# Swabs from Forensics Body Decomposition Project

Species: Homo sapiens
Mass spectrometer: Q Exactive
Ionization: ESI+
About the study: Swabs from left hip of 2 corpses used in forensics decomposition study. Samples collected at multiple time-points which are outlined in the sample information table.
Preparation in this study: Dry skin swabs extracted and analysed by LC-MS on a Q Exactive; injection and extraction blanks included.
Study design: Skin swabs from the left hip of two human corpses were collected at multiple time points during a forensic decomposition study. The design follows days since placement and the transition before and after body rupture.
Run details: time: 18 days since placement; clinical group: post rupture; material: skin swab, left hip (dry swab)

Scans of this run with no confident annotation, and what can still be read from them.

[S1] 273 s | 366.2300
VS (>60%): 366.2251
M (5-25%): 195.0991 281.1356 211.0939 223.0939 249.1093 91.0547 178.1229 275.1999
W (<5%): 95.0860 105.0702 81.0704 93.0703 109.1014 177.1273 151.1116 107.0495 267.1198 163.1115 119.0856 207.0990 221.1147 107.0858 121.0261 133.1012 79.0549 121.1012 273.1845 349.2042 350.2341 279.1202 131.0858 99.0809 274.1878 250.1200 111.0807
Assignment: Neutral losses: NH3 to 349.2042. By mass alone: 133.1012 C10H13+, 131.0858 C10H11+, 119.0856 C9H11+, 111.0807 C7H11O+, 109.1014 C8H13+, 107.0858 C8H11+, 107.0495 C7H7O+, 105.0702 C8H9+, 99.0809 C6H11O+, 95.0860 C7H11+, 93.0703 C7H9+, 91.0547 C7H7+, 81.0704 C6H9+, 79.0549 C6H7+. Often a marker: 91.0547 (benzyl or tropylium); isomers are possible.

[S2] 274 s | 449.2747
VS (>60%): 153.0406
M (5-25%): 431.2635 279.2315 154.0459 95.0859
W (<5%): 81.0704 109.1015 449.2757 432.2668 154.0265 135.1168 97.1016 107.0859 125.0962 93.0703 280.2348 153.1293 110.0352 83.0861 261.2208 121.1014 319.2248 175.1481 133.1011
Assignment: By mass alone: 95.0859 C7H11+. Candidate ion formulas, none certain: C23H37N4O5+, score 0.24.

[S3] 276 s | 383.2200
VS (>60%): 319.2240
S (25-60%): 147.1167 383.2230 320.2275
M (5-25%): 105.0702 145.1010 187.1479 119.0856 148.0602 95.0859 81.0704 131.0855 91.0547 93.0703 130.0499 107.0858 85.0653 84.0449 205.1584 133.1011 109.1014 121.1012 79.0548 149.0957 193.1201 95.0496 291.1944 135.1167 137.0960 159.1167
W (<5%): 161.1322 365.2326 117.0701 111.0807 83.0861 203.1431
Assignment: Ion formula probably C22H32NaO4+. Another ion of the same compound would help confirm this.
Peak assignments: 79.0548 C6H7+ | 81.0704 C6H9+ | 83.0861 C6H11+ | 85.0653 C5H9O+ | 91.0547 C7H7+ | 93.0703 C7H9+ | 95.0496 C6H7O+ | 95.0859 C7H11+ | 105.0702 C8H9+ | 107.0858 C8H11+ | 109.1014 C8H13+ | 111.0807 C7H11O+ | 117.0701 C9H9+ | 119.0856 C9H11+ | 131.0855 C10H11+ | 133.1011 C10H13+ | 135.1167 C10H15+ | 137.0960 C9H13O+ | 145.1010 C11H13+ | 147.1167 C11H15+ | 149.0957 C10H13O+ | 159.1167 C12H15+ | 161.1322 C12H17+ | 187.1479 C14H19+ | 193.1201 C10H18NaO2+ | 205.1584 C14H21O+ | 291.1944 C16H28NaO3+ | 383.2230 C22H32NaO4+ (precursor)

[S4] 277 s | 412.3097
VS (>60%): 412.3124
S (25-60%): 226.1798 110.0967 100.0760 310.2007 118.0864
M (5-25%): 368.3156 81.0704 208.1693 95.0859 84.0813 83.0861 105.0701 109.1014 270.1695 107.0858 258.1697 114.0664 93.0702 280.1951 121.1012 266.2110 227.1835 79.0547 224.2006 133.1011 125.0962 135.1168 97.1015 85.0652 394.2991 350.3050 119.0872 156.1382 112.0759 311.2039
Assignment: Neutral losses: H2O to 394.2991. By mass alone: 135.1168 C10H15+, 133.1011 C10H13+, 125.0962 C8H13O+, 118.0864 C5H12NO2+, 114.0664 C4H8N3O+, 112.0759 C6H10NO+, 110.0967 C7H12N+, 109.1014 C8H13+, 107.0858 C8H11+, 105.0701 C8H9+, 100.0760 C5H10NO+, 97.1015 C7H13+, 95.0859 C7H11+, 93.0702 C7H9+, 85.0652 C5H9O+, 84.0813 C5H10N+, 83.0861 C6H11+, 81.0704 C6H9+, 79.0547 C6H7+. Often a marker: 84.0813 (lysine or pipecolate immonium); isomers are possible.

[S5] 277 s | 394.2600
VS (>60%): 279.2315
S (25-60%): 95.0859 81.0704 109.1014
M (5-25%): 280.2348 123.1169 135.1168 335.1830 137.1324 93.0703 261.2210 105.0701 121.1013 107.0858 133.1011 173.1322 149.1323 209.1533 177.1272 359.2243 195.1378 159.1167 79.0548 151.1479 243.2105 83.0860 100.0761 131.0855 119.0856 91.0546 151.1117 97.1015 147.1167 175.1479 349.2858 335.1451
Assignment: Likely formula C19H36O5S ([M+NH4]+, ion C19H40NO5S+).
Peak assignments: 79.0548 C6H7+ | 81.0704 C6H9+ | 83.0860 C6H11+ | 91.0546 C7H7+ | 93.0703 C7H9+ | 95.0859 C7H11+ | 97.1015 C7H13+ | 105.0701 C8H9+ | 107.0858 C8H11+ | 109.1014 C8H13+ | 119.0856 C9H11+ | 123.1169 C9H15+ | 131.0855 C10H11+ | 133.1011 C10H13+ | 135.1168 C10H15+ | 137.1324 C10H17+ | 147.1167 C11H15+ | 149.1323 C11H17+ | 151.1117 C10H15O+ | 151.1479 C11H19+ | 159.1167 C12H15+ | 173.1322 C13H17+ | 175.1479 C13H19+ | 177.1272 C12H17O+ | 195.1378 C12H19O2+ | 209.1533 C13H21O2+ | 243.2105 C18H27+ | 261.2210 C18H29O+ | 279.2315 C18H31O2+ | 359.2243 C19H35O4S+

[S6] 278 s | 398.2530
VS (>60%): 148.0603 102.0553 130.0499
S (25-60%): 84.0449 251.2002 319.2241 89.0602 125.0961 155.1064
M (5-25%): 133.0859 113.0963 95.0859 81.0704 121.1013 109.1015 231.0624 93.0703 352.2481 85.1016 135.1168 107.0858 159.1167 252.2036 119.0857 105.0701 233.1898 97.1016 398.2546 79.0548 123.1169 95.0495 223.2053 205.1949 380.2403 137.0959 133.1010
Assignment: Ion formula C21H36NO6+; adduct and structure open. Class: Carboxylic acids and derivatives. A better scan would help confirm this.
Peak assignments: 79.0548 C6H7+ | 81.0704 C6H9+ | 84.0449 C4H6NO+ | 85.1016 C6H13+ | 93.0703 C7H9+ | 95.0495 C6H7O+ | 95.0859 C7H11+ | 97.1016 C7H13+ | 102.0553 C4H8NO2+ | 105.0701 C8H9+ | 107.0858 C8H11+ | 109.1015 C8H13+ | 113.0963 C7H13O+ | 119.0857 C9H11+ | 123.1169 C9H15+ | 125.0961 C8H13O+ | 130.0499 C5H8NO3+ | 133.1010 C10H13+ | 135.1168 C10H15+ | 137.0959 C9H13O+ | 148.0603 C5H10NO4+ | 155.1064 C9H15O2+ | 159.1167 C12H15+ | 205.1949 C15H25+ | 223.2053 C15H27O+ | 233.1898 C16H25O+ | 251.2002 C16H27O2+ | 352.2481 C20H34NO4+ | 398.2546 C21H36NO6+ (precursor)

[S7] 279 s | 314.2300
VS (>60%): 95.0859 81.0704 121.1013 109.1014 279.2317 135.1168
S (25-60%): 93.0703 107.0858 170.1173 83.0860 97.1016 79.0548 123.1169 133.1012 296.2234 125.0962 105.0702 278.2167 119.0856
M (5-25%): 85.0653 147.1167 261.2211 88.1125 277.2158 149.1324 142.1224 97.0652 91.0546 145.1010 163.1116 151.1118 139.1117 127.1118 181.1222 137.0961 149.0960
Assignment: By mass alone: 109.1014 C8H13+, 107.0858 C8H11+, 105.0702 C8H9+, 97.1016 C7H13+, 97.0652 C6H9O+, 95.0859 C7H11+, 93.0703 C7H9+, 91.0546 C7H7+, 88.1125 C5H14N+, 85.0653 C5H9O+, 83.0860 C6H11+, 81.0704 C6H9+, 79.0548 C6H7+. Often a marker: 91.0546 (benzyl or tropylium); isomers are possible. Candidate ion formulas, none certain: C15H33NNaO4+, score 0.09.

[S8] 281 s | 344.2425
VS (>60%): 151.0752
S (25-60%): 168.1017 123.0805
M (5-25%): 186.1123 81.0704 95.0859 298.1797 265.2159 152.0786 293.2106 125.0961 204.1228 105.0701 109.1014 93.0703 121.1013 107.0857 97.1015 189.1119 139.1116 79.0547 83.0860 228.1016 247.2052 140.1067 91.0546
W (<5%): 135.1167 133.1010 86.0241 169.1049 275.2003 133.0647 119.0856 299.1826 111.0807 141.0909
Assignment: Ion formula probably C18H34NO5+.
Peak assignments: 79.0547 C6H7+ | 81.0704 C6H9+ | 83.0860 C6H11+ | 86.0241 C3H4NO2+ | 91.0546 C7H7+ | 93.0703 C7H9+ | 95.0859 C7H11+ | 97.1015 C7H13+ | 105.0701 C8H9+ | 107.0857 C8H11+ | 109.1014 C8H13+ | 119.0856 C9H11+ | 123.0805 C8H11O+ | 125.0961 C8H13O+ | 133.0647 C9H9O+ | 133.1010 C10H13+ | 135.1167 C10H15+ | 139.1116 C9H15O+ | 140.1067 C8H14NO+ | 151.0752 C9H11O2+ | 168.1017 C9H14NO2+ | 186.1123 C9H16NO3+ | 189.1119 C9H17O4+ | 204.1228 C9H18NO4+ | 247.2052 C17H27O+ | 265.2159 C17H29O2+

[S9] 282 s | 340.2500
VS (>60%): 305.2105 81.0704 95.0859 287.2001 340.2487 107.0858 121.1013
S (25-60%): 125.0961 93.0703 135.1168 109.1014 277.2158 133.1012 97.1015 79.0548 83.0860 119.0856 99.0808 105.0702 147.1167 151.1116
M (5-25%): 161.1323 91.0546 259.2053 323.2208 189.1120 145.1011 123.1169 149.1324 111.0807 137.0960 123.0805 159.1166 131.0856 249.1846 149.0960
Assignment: Likely formula C19H30O4 ([M+NH4]+, ion C19H34NO4+).
Peak assignments: 79.0548 C6H7+ | 81.0704 C6H9+ | 83.0860 C6H11+ | 91.0546 C7H7+ | 93.0703 C7H9+ | 95.0859 C7H11+ | 97.1015 C7H13+ | 99.0808 C6H11O+ | 105.0702 C8H9+ | 107.0858 C8H11+ | 109.1014 C8H13+ | 111.0807 C7H11O+ | 119.0856 C9H11+ | 123.0805 C8H11O+ | 123.1169 C9H15+ | 125.0961 C8H13O+ | 131.0856 C10H11+ | 133.1012 C10H13+ | 135.1168 C10H15+ | 137.0960 C9H13O+ | 145.1011 C11H13+ | 147.1167 C11H15+ | 149.0960 C10H13O+ | 149.1324 C11H17+ | 151.1116 C10H15O+ | 159.1166 C12H15+ | 161.1323 C12H17+ | 189.1120 C9H17O4+ | 249.1846 C16H25O2+ | 259.2053 C18H27O+ | 277.2158 C18H29O2+ | 287.2001 C19H27O2+ | 305.2105 C19H29O3+ | 323.2208 C19H31O4+ | 340.2487 C19H34NO4+ (precursor)

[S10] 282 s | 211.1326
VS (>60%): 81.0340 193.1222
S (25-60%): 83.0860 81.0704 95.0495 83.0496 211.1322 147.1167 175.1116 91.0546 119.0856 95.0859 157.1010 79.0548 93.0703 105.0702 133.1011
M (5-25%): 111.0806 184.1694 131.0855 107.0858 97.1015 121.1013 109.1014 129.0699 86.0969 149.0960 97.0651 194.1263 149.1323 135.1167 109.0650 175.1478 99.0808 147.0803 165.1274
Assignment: Neutral losses: H2O to 193.1222, 2 H2O to 175.1116, 3 H2O to 157.1010, CH2O2 + H2O to 147.1167. By mass alone: 149.1323 C11H17+, 147.1167 C11H15+, 135.1167 C10H15+, 133.1011 C10H13+, 119.0856 C9H11+, 111.0806 C7H11O+, 109.1014 C8H13+, 109.0650 C7H9O+, 107.0858 C8H11+, 105.0702 C8H9+, 99.0808 C6H11O+, 97.1015 C7H13+, 97.0651 C6H9O+, 95.0859 C7H11+, 95.0495 C6H7O+, 93.0703 C7H9+, 91.0546 C7H7+, 86.0969 C5H12N+, 83.0860 C6H11+, 83.0496 C5H7O+, 81.0704 C6H9+, 81.0340 C5H5O+, 79.0548 C6H7+. Often a marker: 91.0546 (benzyl or tropylium); isomers are possible.

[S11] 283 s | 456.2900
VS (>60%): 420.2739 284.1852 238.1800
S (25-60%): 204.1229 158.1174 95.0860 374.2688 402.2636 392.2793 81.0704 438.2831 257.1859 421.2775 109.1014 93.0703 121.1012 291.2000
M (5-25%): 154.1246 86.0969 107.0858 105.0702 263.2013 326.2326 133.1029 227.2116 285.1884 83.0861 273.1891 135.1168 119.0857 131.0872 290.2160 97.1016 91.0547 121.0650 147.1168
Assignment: By mass alone: 147.1168 C11H15+, 135.1168 C10H15+, 121.0650 C8H9O+, 119.0857 C9H11+, 109.1014 C8H13+, 107.0858 C8H11+, 105.0702 C8H9+, 97.1016 C7H13+, 95.0860 C7H11+, 93.0703 C7H9+, 91.0547 C7H7+, 86.0969 C5H12N+, 83.0861 C6H11+, 81.0704 C6H9+. Often a marker: 91.0547 (benzyl or tropylium), 86.0969 (leucine or isoleucine immonium); isomers are possible.

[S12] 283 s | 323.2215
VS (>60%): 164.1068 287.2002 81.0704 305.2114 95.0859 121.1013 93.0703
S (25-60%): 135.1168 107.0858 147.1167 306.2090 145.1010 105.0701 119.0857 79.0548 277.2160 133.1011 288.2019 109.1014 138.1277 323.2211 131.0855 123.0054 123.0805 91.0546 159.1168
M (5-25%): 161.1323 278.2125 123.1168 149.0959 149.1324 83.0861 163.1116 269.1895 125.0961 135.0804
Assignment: Ion formula C19H31O4+; adduct and structure open.
Peak assignments: 79.0548 C6H7+ | 81.0704 C6H9+ | 83.0861 C6H11+ | 91.0546 C7H7+ | 93.0703 C7H9+ | 95.0859 C7H11+ | 105.0701 C8H9+ | 107.0858 C8H11+ | 109.1014 C8H13+ | 119.0857 C9H11+ | 123.0805 C8H11O+ | 123.1168 C9H15+ | 125.0961 C8H13O+ | 131.0855 C10H11+ | 133.1011 C10H13+ | 135.0804 C9H11O+ | 135.1168 C10H15+ | 145.1010 C11H13+ | 147.1167 C11H15+ | 149.0959 C10H13O+ | 149.1324 C11H17+ | 159.1168 C12H15+ | 161.1323 C12H17+ | 163.1116 C11H15O+ | 269.1895 C19H25O+ | 277.2160 C18H29O2+ | 287.2002 C19H27O2+ | 305.2114 C19H29O3+ | 323.2211 C19H31O4+ (precursor)

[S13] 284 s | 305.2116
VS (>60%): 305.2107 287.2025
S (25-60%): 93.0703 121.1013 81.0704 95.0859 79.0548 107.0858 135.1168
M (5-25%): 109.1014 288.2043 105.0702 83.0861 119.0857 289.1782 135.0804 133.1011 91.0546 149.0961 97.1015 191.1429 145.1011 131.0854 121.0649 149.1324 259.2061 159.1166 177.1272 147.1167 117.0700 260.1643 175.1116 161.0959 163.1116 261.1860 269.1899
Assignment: Ion formula probably C19H29O3+. Another ion of the same compound would help confirm this.
Peak assignments: 79.0548 C6H7+ | 81.0704 C6H9+ | 83.0861 C6H11+ | 91.0546 C7H7+ | 93.0703 C7H9+ | 95.0859 C7H11+ | 97.1015 C7H13+ | 105.0702 C8H9+ | 107.0858 C8H11+ | 109.1014 C8H13+ | 117.0700 C9H9+ | 119.0857 C9H11+ | 121.0649 C8H9O+ | 131.0854 C10H11+ | 133.1011 C10H13+ | 135.0804 C9H11O+ | 135.1168 C10H15+ | 145.1011 C11H13+ | 147.1167 C11H15+ | 149.0961 C10H13O+ | 149.1324 C11H17+ | 159.1166 C12H15+ | 161.0959 C11H13O+ | 163.1116 C11H15O+ | 175.1116 C12H15O+ | 177.1272 C12H17O+ | 191.1429 C13H19O+ | 259.2061 C18H27O+ | 261.1860 C17H25O2+ | 269.1899 C19H25O+ | 305.2107 C19H29O3+ (precursor)

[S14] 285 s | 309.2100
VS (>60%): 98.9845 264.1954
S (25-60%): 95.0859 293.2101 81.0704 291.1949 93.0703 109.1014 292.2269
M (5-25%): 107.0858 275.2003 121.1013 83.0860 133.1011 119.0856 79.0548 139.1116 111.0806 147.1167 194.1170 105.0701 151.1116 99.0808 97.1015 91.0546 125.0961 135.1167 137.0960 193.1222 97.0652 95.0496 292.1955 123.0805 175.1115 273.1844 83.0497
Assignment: By mass alone: 147.1167 C11H15+, 135.1167 C10H15+, 133.1011 C10H13+, 119.0856 C9H11+, 109.1014 C8H13+, 107.0858 C8H11+, 105.0701 C8H9+, 99.0808 C6H11O+, 97.1015 C7H13+, 97.0652 C6H9O+, 95.0859 C7H11+, 95.0496 C6H7O+, 93.0703 C7H9+, 91.0546 C7H7+, 83.0860 C6H11+, 83.0497 C5H7O+, 81.0704 C6H9+, 79.0548 C6H7+.

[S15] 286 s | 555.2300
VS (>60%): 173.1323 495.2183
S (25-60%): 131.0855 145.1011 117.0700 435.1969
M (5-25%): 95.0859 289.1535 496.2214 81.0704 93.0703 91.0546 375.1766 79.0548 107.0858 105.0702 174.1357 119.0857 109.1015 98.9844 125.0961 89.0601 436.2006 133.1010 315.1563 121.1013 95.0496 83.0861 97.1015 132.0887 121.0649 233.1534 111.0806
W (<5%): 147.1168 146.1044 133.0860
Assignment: By mass alone: 173.1323 C13H17+, 145.1011 C11H13+, 133.1010 C10H13+, 131.0855 C10H11+, 125.0961 C8H13O+, 121.0649 C8H9O+, 119.0857 C9H11+, 117.0700 C9H9+, 111.0806 C7H11O+, 109.1015 C8H13+, 107.0858 C8H11+, 105.0702 C8H9+, 97.1015 C7H13+, 95.0859 C7H11+, 95.0496 C6H7O+, 93.0703 C7H9+, 91.0546 C7H7+, 89.0601 C4H9O2+, 83.0861 C6H11+, 81.0704 C6H9+, 79.0548 C6H7+. Often a marker: 91.0546 (benzyl or tropylium); isomers are possible.

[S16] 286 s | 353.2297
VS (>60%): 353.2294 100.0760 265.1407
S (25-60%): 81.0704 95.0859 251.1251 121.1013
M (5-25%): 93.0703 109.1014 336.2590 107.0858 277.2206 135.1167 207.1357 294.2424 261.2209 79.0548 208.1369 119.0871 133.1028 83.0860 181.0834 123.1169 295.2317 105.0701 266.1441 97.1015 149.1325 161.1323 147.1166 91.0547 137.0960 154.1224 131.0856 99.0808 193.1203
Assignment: Ion formula C18H34NaO5+; adduct and structure open. Another ion of the same compound would help confirm this.
Peak assignments: 79.0548 C6H7+ | 81.0704 C6H9+ | 83.0860 C6H11+ | 91.0547 C7H7+ | 93.0703 C7H9+ | 95.0859 C7H11+ | 97.1015 C7H13+ | 99.0808 C6H11O+ | 105.0701 C8H9+ | 107.0858 C8H11+ | 109.1014 C8H13+ | 123.1169 C9H15+ | 131.0856 C10H11+ | 135.1167 C10H15+ | 137.0960 C9H13O+ | 147.1166 C11H15+ | 149.1325 C11H17+ | 161.1323 C12H17+ | 181.0834 C8H14NaO3+ | 193.1203 C10H18NaO2+ | 207.1357 C11H20NaO2+ | 251.1251 C12H20NaO4+ | 261.2209 C18H29O+ | 265.1407 C13H22NaO4+ | 353.2294 C18H34NaO5+ (precursor)
